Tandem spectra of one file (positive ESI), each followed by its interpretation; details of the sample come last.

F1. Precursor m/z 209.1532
56.9649 <0.13>; 65.0385 <0.27> "C5H5+ (loss of C8H16O2)"; 67.0541 <0.27> "C5H7+ (loss of C8H14O2)";
69.0697 <0.14> "C5H9+ (loss of C8H12O2)"; 78.0463 <0.48> "C6H6+•"; 79.0541 <0.35> "C6H7+ (loss of C7H14O2)";
81.0698 <0.28> "C6H9+ (loss of C7H12O2)"; 83.0490 <0.17> "C5H7O+ (loss of C8H14O)"; 84.9597 <0.22>;
89.0383 <0.13> "C7H5+ (loss of C6H16O2)"; 91.0541 <1.00> "C7H7+ (loss of C6H14O2)"; 93.0334 <0.13> "C6H5O+ (loss of C7H16O)";
93.0698 <0.40> "C7H9+ (loss of C6H12O2)"; 95.0490 <0.68> "C6H7O+ (loss of C7H14O)"; 95.0855 <0.23> "C7H11+ (loss of C6H10O2)";
97.0648 <0.16> "C6H9O+ (loss of C7H12O)"; 103.0542 <0.24> "C8H7+ (loss of C5H14O2)"; 105.0446 <0.36>;
105.0698 <0.30> "C8H9+ (loss of C5H12O2)"; 106.0412 <0.71> "C7H6O+•"; 107.0855 <0.28> "C8H11+ (loss of C5H10O2)";
109.0648 <0.29> "C7H9O+ (loss of C6H12O)"; 109.1011 <0.13> "C8H13+ (loss of C5H8O2)"; 121.0647 <0.61> "C8H9O+ (loss of C5H12O)";
121.1012 <0.22> "C9H13+ (loss of C4H8O2)"; 123.0801 <0.13> "C8H11O+ (loss of C5H10O)"; 133.1010 <0.24> "C10H13+ (loss of C3H8O2)";
134.0359 <0.15>; 137.0597 <0.18> "C8H9O2+ (loss of C5H12)"; 149.0596 <0.49>;
149.0958 <0.13> "C10H13O+ (loss of C3H8O)"; 151.1116 <0.23> "C10H15O+ (loss of C3H6O)"; 153.0907 <0.20> "C9H13O2+ (loss of C4H8)";
177.0545 <0.23>; 191.1427 <0.18> "C13H19O+ (loss of H2O)"; 209.1542 <0.17> "C13H21O2+ precursor"
ID: Likely formula C13H20O2 ([M+H]+, ion C13H21O2+). Confidence 0.73. The spectrum may be mixed. Elutes at 342 s. Collision energy 60.
Structure candidates for C13H20O2 [M+H]+, most likely first: CC(=O)C=CC12OC1(C)CCCC2(C)C (7%); hydroxy-beta-ionone, CC(=O)C=CC1=C(C)CC(O)CC1(C)C (6%); none of these (87%)

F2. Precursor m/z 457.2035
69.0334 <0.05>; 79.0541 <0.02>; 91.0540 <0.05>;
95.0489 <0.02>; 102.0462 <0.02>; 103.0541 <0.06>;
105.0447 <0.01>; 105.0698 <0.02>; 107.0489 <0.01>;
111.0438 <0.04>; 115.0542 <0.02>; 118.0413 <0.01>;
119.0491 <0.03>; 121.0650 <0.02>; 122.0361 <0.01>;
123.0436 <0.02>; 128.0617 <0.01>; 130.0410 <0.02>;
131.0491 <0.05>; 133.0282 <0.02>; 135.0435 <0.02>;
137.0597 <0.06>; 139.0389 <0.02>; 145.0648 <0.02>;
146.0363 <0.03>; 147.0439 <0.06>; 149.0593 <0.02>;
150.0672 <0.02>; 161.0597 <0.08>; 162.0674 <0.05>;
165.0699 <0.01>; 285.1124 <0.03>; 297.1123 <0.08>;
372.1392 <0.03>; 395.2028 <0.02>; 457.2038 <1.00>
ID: By mass alone: 165.0699 C13H9+, 139.0389 C7H7O3+, 137.0597 C8H9O2+, 123.0436 C7H7O2+, 121.0650 C8H9O+, 115.0542 C9H7+, 111.0438 C6H7O2+, 107.0489 C7H7O+, 105.0698 C8H9+, 105.0447 C6H5N2+, 103.0541 C8H7+, 95.0489 C6H7O+, 91.0540 C7H7+, 79.0541 C6H7+, 69.0334 C4H5O+. Often a marker: 91.0540 (benzyl or tropylium); isomers are possible. Candidate ion formulas, none certain: C20H34NaO10+ (score 0.42, explains 93%); C26H33O5S+ (score 0.35, explains 100%); C18H29N6O8+ (score 0.23, explains 93%). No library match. Elutes at 342 s. Collision energy 60.

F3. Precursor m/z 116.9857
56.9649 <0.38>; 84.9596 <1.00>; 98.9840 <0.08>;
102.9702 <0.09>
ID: Likely inorganic or metal-containing ion. Confidence 0.80. Elutes at 346 s. Collision energy 60.

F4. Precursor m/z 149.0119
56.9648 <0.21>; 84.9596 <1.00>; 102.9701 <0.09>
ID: Reads as calcium adduct ion (CaC3H9O4+). Confidence 0.96. Elutes at 346 s. Collision energy 60.

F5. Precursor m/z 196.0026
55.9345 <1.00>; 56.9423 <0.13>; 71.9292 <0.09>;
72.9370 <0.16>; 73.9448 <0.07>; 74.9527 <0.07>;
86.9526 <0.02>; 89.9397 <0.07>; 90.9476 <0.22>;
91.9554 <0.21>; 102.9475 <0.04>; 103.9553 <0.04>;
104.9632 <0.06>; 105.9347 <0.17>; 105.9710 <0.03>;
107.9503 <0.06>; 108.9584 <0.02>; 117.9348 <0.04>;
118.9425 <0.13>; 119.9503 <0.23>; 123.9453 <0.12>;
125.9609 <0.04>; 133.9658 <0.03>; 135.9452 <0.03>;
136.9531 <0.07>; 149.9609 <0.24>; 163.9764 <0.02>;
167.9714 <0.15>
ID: Likely inorganic or metal-containing ion. Confidence 0.80. Elutes at 348 s. Collision energy 60.

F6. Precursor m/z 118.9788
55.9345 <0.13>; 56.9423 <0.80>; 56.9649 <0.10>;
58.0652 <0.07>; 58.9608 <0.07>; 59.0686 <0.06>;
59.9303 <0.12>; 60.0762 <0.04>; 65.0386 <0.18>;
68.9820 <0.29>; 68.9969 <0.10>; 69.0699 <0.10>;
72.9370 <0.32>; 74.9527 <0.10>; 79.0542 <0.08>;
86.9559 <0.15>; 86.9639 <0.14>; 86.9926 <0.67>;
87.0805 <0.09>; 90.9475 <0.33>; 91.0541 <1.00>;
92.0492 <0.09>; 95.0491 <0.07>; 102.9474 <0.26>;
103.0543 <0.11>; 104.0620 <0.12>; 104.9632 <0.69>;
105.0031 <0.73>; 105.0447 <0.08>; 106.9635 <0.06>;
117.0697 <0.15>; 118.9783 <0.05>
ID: Likely inorganic or metal-containing ion. Confidence 0.80. Elutes at 348 s. Collision energy 60.

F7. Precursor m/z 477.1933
53.0189 <0.02>; 53.0217 <0.03>; 79.0542 <0.01> "C6H7+";
81.0697 <0.01> "C6H9+"; 91.0539 <0.01> "C7H7+"; 93.0693 <0.01> "C7H9+";
105.0695 <0.01> "C8H9+"; 121.1012 <0.01> "C9H13+"; 169.1218 <0.01> "C10H17O2+";
249.1467 <0.01> "C13H22NaO3+"; 305.1201 <0.01> "C11H22NaO8+ (loss of C8H12O4)"; 347.1313 <0.03> "C13H24NaO9+ (loss of C6H10O3)";
371.8367 <0.01>; 417.1728 <0.06> "C17H30NaO10+ (loss of C2H4O2)"; 418.1739 <0.01>;
477.1935 <1.00> "C19H34NaO12+ precursor"
ID: Best ion formula, uncertain: C19H34NaO12+. Confidence 0.66. Elutes at 348 s. Collision energy 60.

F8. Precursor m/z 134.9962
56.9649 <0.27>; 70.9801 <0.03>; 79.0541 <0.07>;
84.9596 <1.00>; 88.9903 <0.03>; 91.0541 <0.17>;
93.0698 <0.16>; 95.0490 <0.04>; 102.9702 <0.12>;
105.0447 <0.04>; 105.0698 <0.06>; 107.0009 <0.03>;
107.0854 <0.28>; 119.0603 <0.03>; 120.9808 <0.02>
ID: Reads as calcium adduct ion (CaC2H7O4+). Confidence 0.78. The spectrum may be mixed. Elutes at 349 s. Collision energy 60.

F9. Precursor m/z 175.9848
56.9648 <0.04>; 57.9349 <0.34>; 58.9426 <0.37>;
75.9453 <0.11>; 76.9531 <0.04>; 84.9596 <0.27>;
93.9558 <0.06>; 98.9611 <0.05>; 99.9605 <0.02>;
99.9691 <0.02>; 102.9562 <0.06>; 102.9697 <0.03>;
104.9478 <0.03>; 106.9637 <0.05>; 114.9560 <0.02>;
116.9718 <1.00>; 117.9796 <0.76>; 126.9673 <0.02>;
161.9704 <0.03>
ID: Likely inorganic or metal-containing ion. Confidence 0.80. Elutes at 349 s. Collision energy 60.

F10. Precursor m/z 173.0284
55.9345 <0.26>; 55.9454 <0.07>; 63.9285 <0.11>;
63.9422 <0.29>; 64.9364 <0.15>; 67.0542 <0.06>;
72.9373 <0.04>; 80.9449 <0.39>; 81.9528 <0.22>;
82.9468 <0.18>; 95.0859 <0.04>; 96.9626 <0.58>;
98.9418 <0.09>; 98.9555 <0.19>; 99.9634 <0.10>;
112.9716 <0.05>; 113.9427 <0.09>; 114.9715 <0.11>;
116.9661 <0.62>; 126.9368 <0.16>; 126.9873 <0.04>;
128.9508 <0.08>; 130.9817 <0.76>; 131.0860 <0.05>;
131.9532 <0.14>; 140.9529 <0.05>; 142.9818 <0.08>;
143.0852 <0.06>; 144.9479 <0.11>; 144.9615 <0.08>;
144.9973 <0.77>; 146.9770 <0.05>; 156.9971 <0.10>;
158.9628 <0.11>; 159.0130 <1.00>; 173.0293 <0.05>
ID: Likely inorganic or metal-containing ion. Confidence 0.80. Elutes at 349 s. Collision energy 60.

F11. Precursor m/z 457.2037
69.0334 <0.01> "C4H5O+"; 69.0446 <0.01>; 71.0491 <0.01> "C4H7O+";
77.0386 <0.01> "C6H5+"; 81.0692 <0.01> "C6H9+"; 86.0189 <0.01>;
91.0543 <0.01> "C7H7+"; 93.0690 <0.01> "C7H9+"; 95.0487 <0.01> "C6H7O+";
123.0443 <0.01> "C7H7O2+"; 127.0754 <0.01> "C7H11O2+"; 139.0392 <0.01> "C7H7O3+";
145.0856 <0.01> "C7H13O3+"; 191.8561 <0.01>; 231.0644 <0.01> "C13H11O4+";
305.8620 <0.01>; 314.3411 <0.01>; 372.1393 <0.01>;
395.2060 <0.01>; 397.1773 <0.01>; 411.1872 <0.01>;
457.2034 <1.00> "C20H34NaO10+ precursor"
ID: Best ion formula, uncertain: C20H34NaO10+. This ion alone may not settle the call. Confidence 0.76. Elutes at 351 s. Collision energy 60.

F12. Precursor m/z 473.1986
56.9649 <0.05>; 79.0542 <0.01> "C6H7+"; 84.9596 <0.01>;
95.0489 <0.01> "C6H7O+"; 97.1356 <0.01>; 98.9753 <0.03>;
105.0694 <0.01> "C8H9+"; 110.9752 <0.02>; 116.9861 <0.01>;
128.9857 <0.03>; 139.9861 <0.01>; 141.0543 <0.01>;
143.0029 <0.01>; 146.9961 <0.01>; 212.2205 <0.01>;
219.0166 <0.01>; 221.0500 <0.01>; 221.0830 <0.01>;
225.7543 <0.01>; 237.0284 <0.02>; 237.0810 <0.01>;
239.0944 <0.03>; 251.1230 <0.01>; 301.1309 <0.01>;
311.1458 <0.01> "C14H24NaO6+ (loss of C6H10O5)"; 353.1592 <0.01> "C18H25O7+ (loss of C2H9NaO4)"; 367.0556 <0.01>;
383.1680 <0.02> "C17H28NaO8+ (loss of C3H6O3)"; 393.0754 <0.01>; 411.1983 <0.14> "C19H32NaO8+ (loss of CH2O3)";
412.2027 <0.01>; 413.1779 <0.09> "C18H30NaO9+ (loss of C2H4O2)"; 427.1642 <0.05>;
445.1747 <0.06>; 455.1879 <0.03> "C20H32NaO10+ (loss of H2O)"; 473.1988 <1.00> "C20H34NaO11+ precursor"
ID: Likely formula C20H34O11 ([M+Na]+, ion C20H34NaO11+). This scan alone may not settle the call. Confidence 0.92. Elutes at 352 s. Collision energy 60.
Structure candidates for C20H34O11 [M+Na]+, most likely first: CC(CC=CCC(C)C(CC(=O)O)OC1OC(CO)C(O)C(O)C1O)C(O)CC(=O)O (14%); none of these (86%)

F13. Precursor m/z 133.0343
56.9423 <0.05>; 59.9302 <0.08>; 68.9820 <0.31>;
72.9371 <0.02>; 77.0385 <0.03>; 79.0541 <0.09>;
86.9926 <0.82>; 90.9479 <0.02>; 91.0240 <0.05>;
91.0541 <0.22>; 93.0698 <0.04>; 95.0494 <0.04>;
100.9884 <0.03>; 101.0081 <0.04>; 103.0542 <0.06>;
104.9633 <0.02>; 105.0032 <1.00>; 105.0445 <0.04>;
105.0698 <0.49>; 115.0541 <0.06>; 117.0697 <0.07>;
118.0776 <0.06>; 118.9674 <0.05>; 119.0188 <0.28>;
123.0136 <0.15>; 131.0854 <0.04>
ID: Reads as magnesium adduct ion (MgC3H9O4+). Confidence 0.97. The spectrum may be mixed. Elutes at 353 s. Collision energy 60.

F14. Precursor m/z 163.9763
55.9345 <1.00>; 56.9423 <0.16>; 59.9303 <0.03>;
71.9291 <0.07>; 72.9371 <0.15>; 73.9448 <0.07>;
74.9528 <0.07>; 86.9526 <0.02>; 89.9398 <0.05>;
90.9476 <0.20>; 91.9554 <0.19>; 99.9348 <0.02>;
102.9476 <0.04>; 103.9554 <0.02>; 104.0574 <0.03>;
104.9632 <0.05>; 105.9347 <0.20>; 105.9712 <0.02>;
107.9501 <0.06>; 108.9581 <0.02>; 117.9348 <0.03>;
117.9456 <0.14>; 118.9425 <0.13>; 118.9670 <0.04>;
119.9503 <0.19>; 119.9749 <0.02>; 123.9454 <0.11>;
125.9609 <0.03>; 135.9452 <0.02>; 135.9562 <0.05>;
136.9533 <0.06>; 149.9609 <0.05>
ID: Likely inorganic or metal-containing ion. Confidence 0.80. Elutes at 353 s. Collision energy 60.

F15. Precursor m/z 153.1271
55.0543 <0.05> "C4H7+ (loss of C6H10O)"; 56.9649 <0.20>; 60.9577 <0.09>;
60.9868 <0.04>; 65.0385 <0.08> "C5H5+ (loss of C5H12O)"; 67.0541 <0.33> "C5H7+ (loss of C5H10O)";
69.0698 <0.16> "C5H9+ (loss of C5H8O)"; 70.9801 <0.05>; 78.9969 <0.13>;
79.0180 <0.04>; 79.0541 <0.14> "C6H7+ (loss of C4H10O)"; 81.0698 <0.18> "C6H9+ (loss of C4H8O)";
83.0494 <0.03>; 84.9596 <0.87>; 88.9525 <0.32>;
88.9904 <0.07>; 91.0540 <0.18> "C7H7+ (loss of C3H10O)"; 93.0129 <0.04>;
93.0698 <0.20> "C7H9+ (loss of C3H8O)"; 95.0490 <0.09> "C6H7O+ (loss of C4H10)"; 95.0854 <0.18> "C7H11+ (loss of C3H6O)";
97.0075 <0.19>; 97.0646 <0.07> "C6H9O+ (loss of C4H8)"; 102.9701 <0.10>;
105.0447 <0.05>; 105.0698 <0.07> "C8H9+ (loss of C2H8O)"; 106.9634 <0.07>;
107.0009 <0.05>; 107.0854 <0.26> "C8H11+ (loss of C2H6O)"; 109.1011 <1.00> "C8H13+ (loss of C2H4O)";
111.0231 <0.31>; 119.0859 <0.03>; 125.0388 <0.13>;
135.1167 <0.15> "C10H15+ (loss of H2O)"; 139.0186 <0.04>; 153.1274 <0.14> "C10H17O+ precursor"
ID: Likely formula C10H16O ([M+H]+, ion C10H17O+). Confidence 0.74. Elutes at 354 s. Collision energy 60.
Structure candidates for C10H16O [M+H]+, most likely first: Isopulegone, C=C(C)C1CCC(C)CC1=O (6%); dihydrocarvone, C=C(C)C1CCC(C)C(=O)C1 (5%); alpha-Campholenal, CC1=CCC(CC=O)C1(C)C (4%); none of these (85%)

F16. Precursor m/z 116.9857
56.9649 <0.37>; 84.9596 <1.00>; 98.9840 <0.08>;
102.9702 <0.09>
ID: Likely inorganic or metal-containing ion. Confidence 0.80. Elutes at 355 s. Collision energy 60.

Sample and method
Acquired on: Thermo Q Exactive Orbitrap
This injection: method: positive mode; run type: pooled QC; chromatography: Reversed phase; ACQUITY UPLC BEH C18 (100 x 2.1mm,1.7um); material: Plant
Study: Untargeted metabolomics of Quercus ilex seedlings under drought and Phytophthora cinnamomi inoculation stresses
